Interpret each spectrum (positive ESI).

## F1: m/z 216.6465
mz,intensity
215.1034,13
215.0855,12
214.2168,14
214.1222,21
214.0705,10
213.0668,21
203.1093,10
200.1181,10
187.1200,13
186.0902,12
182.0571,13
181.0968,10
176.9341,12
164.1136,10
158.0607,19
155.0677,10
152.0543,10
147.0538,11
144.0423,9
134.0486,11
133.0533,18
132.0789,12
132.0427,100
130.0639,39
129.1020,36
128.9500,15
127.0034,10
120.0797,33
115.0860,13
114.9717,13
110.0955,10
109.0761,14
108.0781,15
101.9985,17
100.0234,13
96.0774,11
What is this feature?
No formula scored well. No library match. RT 3.4 min.

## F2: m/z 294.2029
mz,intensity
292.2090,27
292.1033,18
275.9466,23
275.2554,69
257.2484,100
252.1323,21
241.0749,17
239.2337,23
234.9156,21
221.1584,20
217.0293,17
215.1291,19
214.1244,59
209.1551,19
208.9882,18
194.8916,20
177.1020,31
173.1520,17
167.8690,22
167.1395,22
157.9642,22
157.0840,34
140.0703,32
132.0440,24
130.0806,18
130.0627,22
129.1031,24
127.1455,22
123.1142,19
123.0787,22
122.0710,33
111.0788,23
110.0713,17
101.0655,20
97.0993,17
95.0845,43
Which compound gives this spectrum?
Low-mass fragments fit 127.1455 C9H19+, 97.0993 C7H13+. No formula scored well. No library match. RT 3.4 min.

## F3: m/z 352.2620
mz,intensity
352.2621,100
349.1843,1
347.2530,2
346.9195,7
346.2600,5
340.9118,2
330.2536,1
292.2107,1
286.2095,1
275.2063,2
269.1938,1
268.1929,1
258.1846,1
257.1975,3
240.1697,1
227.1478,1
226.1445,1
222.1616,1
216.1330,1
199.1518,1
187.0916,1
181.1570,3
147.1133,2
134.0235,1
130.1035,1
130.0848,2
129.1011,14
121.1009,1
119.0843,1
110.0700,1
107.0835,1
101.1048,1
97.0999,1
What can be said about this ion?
Low-mass fragments fit 121.1009 C9H13+, 101.1048 C5H13N2+, 97.0999 C7H13+. No formula scored well. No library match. RT 3.5 min.

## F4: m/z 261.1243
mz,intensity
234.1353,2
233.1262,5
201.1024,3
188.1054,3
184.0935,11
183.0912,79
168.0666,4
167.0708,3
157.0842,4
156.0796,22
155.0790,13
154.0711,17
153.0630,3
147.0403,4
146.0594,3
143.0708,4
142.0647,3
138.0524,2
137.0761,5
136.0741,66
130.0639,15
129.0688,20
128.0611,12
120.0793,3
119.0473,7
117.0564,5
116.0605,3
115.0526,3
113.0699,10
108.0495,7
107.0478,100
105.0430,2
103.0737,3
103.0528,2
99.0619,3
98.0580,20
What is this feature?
Tentatively cyclo(tyrosyl-prolyl), O=C1NC(Cc2ccc(O)cc2)C(=O)N2CCCC12 or a related isomer (C14H16N2O3, [M+H]+). Likely class: Carboxylic acids and derivatives. RT 1.7 min.
Possible structures for C14H16N2O3 [M+H]+ (probability): 65% cyclo(tyrosyl-prolyl), O=C1NC(Cc2ccc(O)cc2)C(=O)N2CCCC12; 5% O=C1NC2CCCN(C2=O)C1Cc1ccc(O)cc1; 4% O=C1CN2C(=O)C(CCC2Cc2ccc(O)cc2)N1; 26% none of these
Peaks: m/z 233.1262 C13H17N2O2+; m/z 183.0912 C12H11N2+; m/z 156.0796 C11H10N+; m/z 155.0790 C7H11N2O2+; m/z 136.0741 C8H10NO+; m/z 130.0639 C9H8N+; m/z 129.0688 C10H9+; m/z 119.0473 C8H7O+; m/z 113.0699 C5H9N2O+; m/z 107.0478 C7H7O+; m/z 98.0580 C5H8NO+

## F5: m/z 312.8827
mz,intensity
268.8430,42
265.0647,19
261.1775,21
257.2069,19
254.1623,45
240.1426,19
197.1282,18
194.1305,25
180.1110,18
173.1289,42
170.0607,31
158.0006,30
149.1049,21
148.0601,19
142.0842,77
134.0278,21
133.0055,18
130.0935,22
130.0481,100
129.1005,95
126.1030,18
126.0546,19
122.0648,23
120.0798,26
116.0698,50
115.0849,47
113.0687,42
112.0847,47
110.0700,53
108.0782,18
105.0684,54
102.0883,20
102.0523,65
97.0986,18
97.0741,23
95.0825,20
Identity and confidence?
Low-mass fragments fit 102.0523 C4H8NO2+, 97.0986 C7H13+. No formula scored well. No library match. RT 3.5 min.

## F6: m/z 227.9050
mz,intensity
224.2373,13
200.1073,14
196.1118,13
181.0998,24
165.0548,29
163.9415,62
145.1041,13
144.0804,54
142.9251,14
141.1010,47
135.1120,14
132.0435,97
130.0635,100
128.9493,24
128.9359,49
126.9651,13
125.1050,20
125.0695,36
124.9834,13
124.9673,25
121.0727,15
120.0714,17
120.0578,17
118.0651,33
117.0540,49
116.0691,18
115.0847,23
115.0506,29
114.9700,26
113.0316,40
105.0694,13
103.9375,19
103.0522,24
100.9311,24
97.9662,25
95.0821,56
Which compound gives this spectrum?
No formula scored well. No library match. RT 2.2 min.

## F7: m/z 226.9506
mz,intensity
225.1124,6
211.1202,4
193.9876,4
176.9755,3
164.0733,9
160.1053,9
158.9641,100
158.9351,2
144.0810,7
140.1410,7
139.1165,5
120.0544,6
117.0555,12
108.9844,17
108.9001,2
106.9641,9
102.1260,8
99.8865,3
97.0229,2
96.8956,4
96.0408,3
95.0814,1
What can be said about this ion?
No formula scored well. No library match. RT 1.5 min.

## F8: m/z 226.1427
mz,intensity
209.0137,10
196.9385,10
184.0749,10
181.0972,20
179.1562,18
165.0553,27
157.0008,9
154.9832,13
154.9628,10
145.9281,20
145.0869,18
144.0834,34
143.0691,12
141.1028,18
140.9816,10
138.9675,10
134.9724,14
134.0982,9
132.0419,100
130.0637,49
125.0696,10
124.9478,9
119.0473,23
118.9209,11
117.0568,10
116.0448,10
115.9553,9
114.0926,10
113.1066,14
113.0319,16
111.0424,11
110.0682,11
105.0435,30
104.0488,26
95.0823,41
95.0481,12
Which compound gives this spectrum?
Tentative composition C12H20NO3+. Much of the strong signal is not assigned to this ion. RT 1.6 min.

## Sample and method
Species: Xenorhabdus
Acquired on: impact
Preparation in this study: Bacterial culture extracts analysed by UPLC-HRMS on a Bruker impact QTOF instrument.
Project: Xenorhabdus Photorhabdus GoetheUni
